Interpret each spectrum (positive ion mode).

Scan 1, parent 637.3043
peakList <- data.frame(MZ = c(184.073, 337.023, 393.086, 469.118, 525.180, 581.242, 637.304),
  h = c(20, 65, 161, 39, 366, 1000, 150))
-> [M+H]+ of C33H50O8P2; best candidate, uncertain: CC(C)(C)c1ccc(OP2(=O)OCC3(CO2)COP(=O)(Oc2ccc(C(C)(C)C)cc2C(C)(C)C)OC3)c(C(C)(C)C)c1. A better scan would help confirm this. (p = 0.55). Observed at 523 s.
Possible structures for C33H50O8P2 [M+H]+ (probability): CC(C)(C)c1ccc(OP2(=O)OCC3(CO2)COP(=O)(Oc2ccc(C(C)(C)C)cc2C(C)(C)C)OC3)c(C(C)(C)C)c1: 0.55; none of these: 0.45
Peak formulas, by exact mass: 637.304 C33H51O8P2+ precursor; 581.242 C29H43O8P2+ (loss of C4H8); 525.180 C25H35O8P2+ (loss of C8H16); 393.086 C15H23O8P2+; 337.023 C11H15O8P2+

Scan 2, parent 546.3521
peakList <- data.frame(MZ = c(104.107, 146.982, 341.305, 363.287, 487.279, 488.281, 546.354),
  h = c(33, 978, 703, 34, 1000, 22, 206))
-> A weak lead: LPC 18:0, C26H54NO7P, [M+Na]+. (p = 0.52). Observed at 527 s.
Peak formulas, by exact mass: 546.354 C26H54NNaO7P+ precursor; 487.279 C23H45NaO7P+ (loss of C3H9N); 341.305 C21H41O3+; 146.982 C2H5NaO4P+

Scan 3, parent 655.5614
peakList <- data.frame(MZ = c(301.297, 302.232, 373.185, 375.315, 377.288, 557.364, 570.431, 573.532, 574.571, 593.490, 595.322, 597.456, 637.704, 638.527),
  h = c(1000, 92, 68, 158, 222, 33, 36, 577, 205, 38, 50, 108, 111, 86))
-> Tentative composition C38H75N2O6+. A better scan would help confirm this. (p = 0.73). Observed at 537 s.
Peak formulas, by exact mass: 377.288 C20H41O6+; 302.232 C16H32NO4+

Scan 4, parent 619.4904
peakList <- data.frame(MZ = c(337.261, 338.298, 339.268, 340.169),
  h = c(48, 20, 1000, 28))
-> Tentative composition C36H68NaO6+. A better scan would help confirm this. (p = 0.77). Observed at 538 s.
Peak formulas, by exact mass: 339.268 C24H35O+

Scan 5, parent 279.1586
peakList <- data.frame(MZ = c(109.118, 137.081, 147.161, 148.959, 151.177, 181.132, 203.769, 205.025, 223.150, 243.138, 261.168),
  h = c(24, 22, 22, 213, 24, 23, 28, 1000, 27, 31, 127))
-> Composition C16H23O4+; not identified further. A better scan would help confirm this. Some main peaks are unassigned, so the spectrum may be mixed. Observed at 541 s.

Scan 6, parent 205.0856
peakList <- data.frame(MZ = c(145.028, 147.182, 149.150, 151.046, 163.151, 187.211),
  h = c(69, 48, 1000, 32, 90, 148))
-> Tentative composition C12H13O3+. A better scan would help confirm this. Some main peaks are unassigned, so the spectrum may be mixed. Observed at 548 s.

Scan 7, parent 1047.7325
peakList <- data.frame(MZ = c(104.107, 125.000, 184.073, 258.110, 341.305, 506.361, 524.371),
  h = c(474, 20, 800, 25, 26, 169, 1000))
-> Composition C52H109N2O14P2+; not identified further. Class: Glycerophospholipids. (p = 0.99). Observed at 551 s.
Peak formulas, by exact mass: 184.073 C5H15NO4P+; 104.107 C5H14NO+

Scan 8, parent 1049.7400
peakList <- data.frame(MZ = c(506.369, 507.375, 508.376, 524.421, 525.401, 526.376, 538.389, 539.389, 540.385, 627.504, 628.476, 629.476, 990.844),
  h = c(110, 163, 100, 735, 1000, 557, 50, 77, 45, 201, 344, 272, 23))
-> Composition C52H109N2O14P2+; not identified further. The selected precursor is its M+2 isotope peak. Observed at 554 s.

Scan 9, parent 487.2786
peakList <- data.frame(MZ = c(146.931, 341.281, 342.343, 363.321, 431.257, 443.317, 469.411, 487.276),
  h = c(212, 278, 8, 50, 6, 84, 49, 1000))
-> Tentative composition C23H45NaO7P+. A better scan would help confirm this. Observed at 554 s.

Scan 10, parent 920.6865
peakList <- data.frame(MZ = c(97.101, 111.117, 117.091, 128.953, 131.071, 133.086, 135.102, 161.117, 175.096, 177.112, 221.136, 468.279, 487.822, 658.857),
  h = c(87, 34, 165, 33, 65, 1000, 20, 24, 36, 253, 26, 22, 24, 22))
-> C46H98NO16+; most likely C46H94O16 as [M+NH4]+. No structure assigned. (p = 0.80). Observed at 565 s.
Possible structures for C46H94O16 [M+NH4]+ (probability): CCCCCCCCCCCCCCCCOCCOCCOCCOCCOCCOCCOCCOCCOCCOCCOCCOCCOCCOCCOCCO: 0.45; none of these: 0.55
Peak formulas, by exact mass: 177.112 C8H17O4+; 133.086 C6H13O3+; 131.071 C6H11O3+; 117.091 C6H13O2+; 97.101 C7H13+

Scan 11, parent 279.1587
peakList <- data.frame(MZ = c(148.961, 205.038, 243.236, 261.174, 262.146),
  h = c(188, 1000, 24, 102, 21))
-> Composition C16H23O4+; not identified further. A better scan would help confirm this. Some main peaks are unassigned, so the spectrum may be mixed. Observed at 569 s.

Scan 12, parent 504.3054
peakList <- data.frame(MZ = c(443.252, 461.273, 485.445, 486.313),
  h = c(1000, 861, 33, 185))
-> Composition C23H48NNaO7P+; not identified further. A better scan would help confirm this. Some main peaks are unassigned, so the spectrum may be mixed. Observed at 569 s.

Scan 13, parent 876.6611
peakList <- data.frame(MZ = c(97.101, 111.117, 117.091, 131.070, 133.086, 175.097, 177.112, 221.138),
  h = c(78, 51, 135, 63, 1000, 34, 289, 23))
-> C44H94NO15+; most likely C44H90O15 as [M+NH4]+. No structure assigned. Class: Organooxygen compounds. (p = 0.84). Observed at 570 s.
Possible structures for C44H90O15 [M+NH4]+ (probability): CCCCCCCCCCCCCCCCOCCOCCOCCOCCOCCOCCOCCOCCOCCOCCOCCOCCOCCOCCO: 0.48; none of these: 0.52
Peak formulas, by exact mass: 177.112 C8H17O4+; 133.086 C6H13O3+; 131.070 C6H11O3+; 117.091 C6H13O2+; 111.117 C8H15+; 97.101 C7H13+

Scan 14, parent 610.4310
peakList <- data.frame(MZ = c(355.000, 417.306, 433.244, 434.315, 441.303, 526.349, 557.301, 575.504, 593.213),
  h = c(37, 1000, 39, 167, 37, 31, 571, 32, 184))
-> Tentative composition C34H60NO8+. A better scan would help confirm this. Observed at 575 s.

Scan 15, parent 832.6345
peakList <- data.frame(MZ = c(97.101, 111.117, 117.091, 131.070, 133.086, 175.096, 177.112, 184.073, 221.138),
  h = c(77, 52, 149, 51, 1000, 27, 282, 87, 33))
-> Tentatively CCCCCCCCCCCCCCCCOCCOCCOCCOCCOCCOCCOCCOCCOCCOCCOCCOCCOCCO or a related isomer (C42H86O14, [M+NH4]+). (p = 0.55). Observed at 578 s.
Possible structures for C42H86O14 [M+NH4]+ (probability): CCCCCCCCCCCCCCCCOCCOCCOCCOCCOCCOCCOCCOCCOCCOCCOCCOCCOCCO: 0.55; none of these: 0.45
Peak formulas, by exact mass: 177.112 C8H17O4+; 133.086 C6H13O3+; 131.070 C6H11O3+; 117.091 C6H13O2+; 111.117 C8H15+; 97.101 C7H13+

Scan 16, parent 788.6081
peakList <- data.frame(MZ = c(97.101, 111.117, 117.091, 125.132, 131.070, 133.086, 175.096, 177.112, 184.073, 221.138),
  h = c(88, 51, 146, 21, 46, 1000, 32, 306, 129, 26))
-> Tentatively CCCCCCCCCCCCCCCCOCCOCCOCCOCCOCCOCCOCCOCCOCCOCCOCCOCCO or a related isomer (C40H82O13, [M+NH4]+). Class: Organooxygen compounds. (p = 0.58). Observed at 584 s.
Possible structures for C40H82O13 [M+NH4]+ (probability): CCCCCCCCCCCCCCCCOCCOCCOCCOCCOCCOCCOCCOCCOCCOCCOCCOCCO: 0.58; CCCCCCCCC(CCCCCC)COCCOCCOCCOCCOCCOCCOCCOCCOCCOCCOCCOCCO: 0.04; none of these: 0.38
Peak formulas, by exact mass: 184.073 C9H12O4+•; 177.112 C8H17O4+; 133.086 C6H13O3+; 131.070 C6H11O3+; 117.091 C6H13O2+; 111.117 C8H15+; 97.101 C7H13+

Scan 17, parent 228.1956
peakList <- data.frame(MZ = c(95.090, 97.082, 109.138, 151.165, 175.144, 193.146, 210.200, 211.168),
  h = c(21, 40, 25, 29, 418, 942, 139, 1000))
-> Composition C13H26NO2+; not identified further. A better scan would help confirm this. Observed at 592 s.

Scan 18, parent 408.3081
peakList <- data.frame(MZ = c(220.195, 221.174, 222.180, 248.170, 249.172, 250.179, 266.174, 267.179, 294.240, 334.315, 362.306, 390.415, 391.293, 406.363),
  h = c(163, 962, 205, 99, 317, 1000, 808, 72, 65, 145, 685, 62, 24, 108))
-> Tentative composition C22H43NNaO4+. This ion alone may not settle the call. Observed at 593 s.

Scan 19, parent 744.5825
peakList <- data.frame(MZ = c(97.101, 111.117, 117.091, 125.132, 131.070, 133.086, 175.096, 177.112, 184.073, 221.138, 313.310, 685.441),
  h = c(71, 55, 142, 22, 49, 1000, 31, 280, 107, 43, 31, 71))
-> Tentatively CCCCCCCCCCCCCCCCOCCOCCOCCOCCOCCOCCOCCOCCOCCOCCOCCO or a related isomer (C38H78O12, [M+NH4]+). Class: Organooxygen compounds. A better scan would help confirm this. (p = 0.56). Observed at 594 s.
Possible structures for C38H78O12 [M+NH4]+ (probability): CCCCCCCCCCCCCCCCOCCOCCOCCOCCOCCOCCOCCOCCOCCOCCOCCO: 0.56; none of these: 0.44
Peak formulas, by exact mass: 221.138 C10H21O5+; 184.073 C9H12O4+•; 177.112 C8H17O4+; 133.086 C6H13O3+; 131.070 C6H11O3+; 117.091 C6H13O2+; 111.117 C8H15+; 97.101 C7H13+

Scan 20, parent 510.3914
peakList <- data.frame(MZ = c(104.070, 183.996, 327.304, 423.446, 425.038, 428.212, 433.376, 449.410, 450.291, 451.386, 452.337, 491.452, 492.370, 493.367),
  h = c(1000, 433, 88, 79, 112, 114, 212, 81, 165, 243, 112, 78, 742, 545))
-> Tentative composition C26H57NO6P+. Observed at 607 s.

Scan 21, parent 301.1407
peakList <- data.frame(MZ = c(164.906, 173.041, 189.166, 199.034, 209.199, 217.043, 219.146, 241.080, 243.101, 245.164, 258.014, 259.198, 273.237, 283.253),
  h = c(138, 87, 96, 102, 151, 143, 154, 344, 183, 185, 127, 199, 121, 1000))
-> Composition C16H22NaO4+; not identified further. This ion alone may not settle the call. Some main peaks are unassigned, so the spectrum may be mixed. Observed at 615 s.

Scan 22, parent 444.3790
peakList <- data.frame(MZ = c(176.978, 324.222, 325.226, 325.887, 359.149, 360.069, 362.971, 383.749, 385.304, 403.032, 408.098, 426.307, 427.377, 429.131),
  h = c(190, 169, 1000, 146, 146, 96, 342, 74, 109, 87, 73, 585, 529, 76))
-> Reads as siloxane background ion. A better scan would help confirm this. (p = 0.93). Observed at 618 s.

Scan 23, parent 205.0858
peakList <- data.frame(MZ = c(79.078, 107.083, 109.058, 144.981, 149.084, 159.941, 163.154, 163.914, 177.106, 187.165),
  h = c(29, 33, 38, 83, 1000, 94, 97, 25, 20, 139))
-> Tentative composition C12H13O3+. A better scan would help confirm this. Some main peaks are unassigned, so the spectrum may be mixed. Observed at 623 s.

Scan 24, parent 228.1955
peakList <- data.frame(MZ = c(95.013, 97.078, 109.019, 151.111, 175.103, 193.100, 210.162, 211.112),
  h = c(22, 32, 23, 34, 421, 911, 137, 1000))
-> Composition C13H26NO2+; not identified further. A better scan would help confirm this. Some main peaks are unassigned, so the spectrum may be mixed. Observed at 627 s.

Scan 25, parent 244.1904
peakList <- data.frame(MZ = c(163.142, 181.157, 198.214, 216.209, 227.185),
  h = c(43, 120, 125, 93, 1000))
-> Composition C13H26NO3+; not identified further. A better scan would help confirm this. Some main peaks are unassigned, so the spectrum may be mixed. Observed at 628 s.

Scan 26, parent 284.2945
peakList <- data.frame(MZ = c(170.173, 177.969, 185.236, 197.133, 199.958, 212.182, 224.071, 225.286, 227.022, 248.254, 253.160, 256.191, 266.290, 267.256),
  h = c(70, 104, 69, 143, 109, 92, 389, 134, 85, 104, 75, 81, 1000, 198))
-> Tentative composition C18H38NO+. Some main peaks are unassigned, so the spectrum may be mixed. Observed at 630 s.

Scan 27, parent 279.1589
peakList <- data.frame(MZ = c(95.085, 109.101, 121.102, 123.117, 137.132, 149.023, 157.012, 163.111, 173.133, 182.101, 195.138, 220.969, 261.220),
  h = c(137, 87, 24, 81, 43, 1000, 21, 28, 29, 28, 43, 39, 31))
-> Tentatively Dibutyl phthalate, CCCCOC(=O)c1ccccc1C(=O)OCCCC or a related isomer (C16H22O4, [M+H]+). Class: Benzene and substituted derivatives. (p = 0.51). Observed at 639 s.
Possible structures for C16H22O4 [M+H]+ (probability): Dibutyl phthalate, CCCCOC(=O)c1ccccc1C(=O)OCCCC: 0.51; Diisobutyl phthalate, CC(C)COC(=O)c1ccccc1C(=O)OCC(C)C: 0.07; MEHP, CCCCC(CC)COC(=O)c1ccccc1C(=O)O: 0.05; none of these: 0.37
Peak formulas, by exact mass: 195.138 C12H19O2+ (loss of C4H4O2); 149.023 C8H5O3+ (loss of C8H18O); 137.132 C10H17+ (loss of C6H6O4); 123.117 C9H15+ (loss of C7H8O4); 109.101 C8H13+ (loss of C8H10O4); 95.085 C7H11+ (loss of C9H12O4)

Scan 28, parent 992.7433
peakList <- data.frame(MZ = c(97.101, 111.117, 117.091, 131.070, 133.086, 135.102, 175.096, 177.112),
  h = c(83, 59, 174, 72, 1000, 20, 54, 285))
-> C50H106NO17+; most likely C50H102O17 as [M+NH4]+. No structure assigned. (p = 0.89). Observed at 666 s.
Possible structures for C50H102O17 [M+NH4]+ (probability): CCCCCCCCCCCCCCCCCCOCCOCCOCCOCCOCCOCCOCCOCCOCCOCCOCCOCCOCCOCCOCCOCCO: 0.50; CC(C)CCCCCCCCCCCCCCCOCCOCCOCCOCCOCCOCCOCCOCCOCCOCCOCCOCCOCCOCCOCCOCCO: 0.05; none of these: 0.45
Peak formulas, by exact mass: 177.112 C8H17O4+; 175.096 C8H15O4+; 133.086 C6H13O3+; 131.070 C6H11O3+; 117.091 C6H13O2+; 111.117 C8H15+; 97.101 C7H13+

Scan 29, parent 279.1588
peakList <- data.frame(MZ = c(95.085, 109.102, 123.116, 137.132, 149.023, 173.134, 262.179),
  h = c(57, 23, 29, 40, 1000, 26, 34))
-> Tentatively Dibutyl phthalate, CCCCOC(=O)c1ccccc1C(=O)OCCCC or a related isomer (C16H22O4, [M+H]+). Class: Benzene and substituted derivatives. (p = 0.51). Observed at 669 s.
Possible structures for C16H22O4 [M+H]+ (probability): Dibutyl phthalate, CCCCOC(=O)c1ccccc1C(=O)OCCCC: 0.51; Diisobutyl phthalate, CC(C)COC(=O)c1ccccc1C(=O)OCC(C)C: 0.07; MEHP, CCCCC(CC)COC(=O)c1ccccc1C(=O)O: 0.05; none of these: 0.37
Peak formulas, by exact mass: 149.023 C8H5O3+ (loss of C8H18O); 137.132 C10H17+ (loss of C6H6O4); 95.085 C7H11+ (loss of C9H12O4)

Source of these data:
Species: Homo sapiens
Acquired on: LTQ Velos ETD
Study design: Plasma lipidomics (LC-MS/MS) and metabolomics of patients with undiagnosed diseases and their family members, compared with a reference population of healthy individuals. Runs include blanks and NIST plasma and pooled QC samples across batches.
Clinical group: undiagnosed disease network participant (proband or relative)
Material: blood plasma
Method: LC-MS/MS lipidomics, positive mode
Project: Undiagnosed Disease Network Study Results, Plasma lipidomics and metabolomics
